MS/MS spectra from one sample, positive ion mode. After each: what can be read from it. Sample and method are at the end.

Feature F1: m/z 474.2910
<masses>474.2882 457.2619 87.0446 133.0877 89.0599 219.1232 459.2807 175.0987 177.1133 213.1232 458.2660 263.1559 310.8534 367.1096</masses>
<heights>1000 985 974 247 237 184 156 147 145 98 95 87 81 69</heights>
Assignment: Fragments with one fitting formula: 89.0599 C4H9O2+, 87.0446 C4H7O2+. Commonly read as 89.0599 (polyethylene glycol unit), though other structures fit. tR 181 s.

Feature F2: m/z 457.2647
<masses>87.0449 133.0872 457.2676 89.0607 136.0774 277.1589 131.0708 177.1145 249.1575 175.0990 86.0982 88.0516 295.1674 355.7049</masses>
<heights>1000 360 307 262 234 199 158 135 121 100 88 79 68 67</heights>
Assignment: Ion formula probably C20H41O11+. tR 181 s.
Peak assignments: 457.2676 = C20H41O11+ precursor; 131.0708 = C6H11O3+; 89.0607 = C4H9O2+; 87.0449 = C4H7O2+
Structure candidates for C20H40O11 [M+H]+, most likely first: 0.08 COC(=O)CCOCCOCCOCCOCCOCCOCCOCCOCCO; 0.04 CC(=O)OCCOCCOCCOCCOCCOCCOCCOCCOCCO (in silico); 0.88 something else

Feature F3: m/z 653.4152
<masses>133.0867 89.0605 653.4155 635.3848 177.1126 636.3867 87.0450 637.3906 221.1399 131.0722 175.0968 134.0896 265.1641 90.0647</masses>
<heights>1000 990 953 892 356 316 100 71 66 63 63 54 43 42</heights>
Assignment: Fragments with one fitting formula: 89.0605 C4H9O2+, 87.0450 C4H7O2+. Commonly read as 89.0605 (polyethylene glycol unit), though other structures fit. tR 182 s.

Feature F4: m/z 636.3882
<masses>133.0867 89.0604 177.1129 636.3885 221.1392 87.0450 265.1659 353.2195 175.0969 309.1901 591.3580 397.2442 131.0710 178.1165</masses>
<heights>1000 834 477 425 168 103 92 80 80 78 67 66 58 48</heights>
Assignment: Fragments with one fitting formula: 131.0710 C6H11O3+, 89.0604 C4H9O2+, 87.0450 C4H7O2+. Commonly read as 89.0604 (polyethylene glycol unit), though other structures fit. tR 183 s.

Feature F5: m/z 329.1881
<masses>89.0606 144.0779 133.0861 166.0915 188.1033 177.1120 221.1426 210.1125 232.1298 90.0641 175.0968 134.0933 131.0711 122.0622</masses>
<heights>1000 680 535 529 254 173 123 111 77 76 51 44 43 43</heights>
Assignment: Fragments with one fitting formula: 89.0606 C4H9O2+. Commonly read as 89.0606 (polyethylene glycol unit), though other structures fit. Ranked ion formulas (unconfirmed): C17H30O4P+, score 0.12. tR 183 s.

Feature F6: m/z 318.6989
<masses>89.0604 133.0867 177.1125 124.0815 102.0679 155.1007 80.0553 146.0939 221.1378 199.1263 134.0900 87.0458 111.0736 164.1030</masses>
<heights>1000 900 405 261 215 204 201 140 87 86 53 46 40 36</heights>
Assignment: Fragments with one fitting formula: 89.0604 C4H9O2+. Commonly read as 89.0604 (polyethylene glycol unit), though other structures fit. tR 184 s.

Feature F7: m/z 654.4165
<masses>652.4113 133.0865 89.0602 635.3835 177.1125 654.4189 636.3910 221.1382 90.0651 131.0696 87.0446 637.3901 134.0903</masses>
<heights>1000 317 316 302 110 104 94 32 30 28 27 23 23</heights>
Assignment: Fragments with one fitting formula: 89.0602 C4H9O2+. Commonly read as 89.0602 (polyethylene glycol unit), though other structures fit. tR 184 s.

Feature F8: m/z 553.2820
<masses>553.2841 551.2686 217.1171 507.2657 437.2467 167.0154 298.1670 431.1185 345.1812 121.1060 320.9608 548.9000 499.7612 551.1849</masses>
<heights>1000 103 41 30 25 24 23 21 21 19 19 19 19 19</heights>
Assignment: Ion formula probably C23H46NaO13+. Another ion of the same compound would help confirm this. tR 185 s.

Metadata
Sample origin: Homo sapiens
MS platform: maXis impact HD
Preparation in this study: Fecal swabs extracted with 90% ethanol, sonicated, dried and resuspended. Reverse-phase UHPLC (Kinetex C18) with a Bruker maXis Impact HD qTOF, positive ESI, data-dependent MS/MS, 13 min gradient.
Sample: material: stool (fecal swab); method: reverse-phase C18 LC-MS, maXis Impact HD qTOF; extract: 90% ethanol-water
Dataset: American Gut Phase 1 - Metabolomics
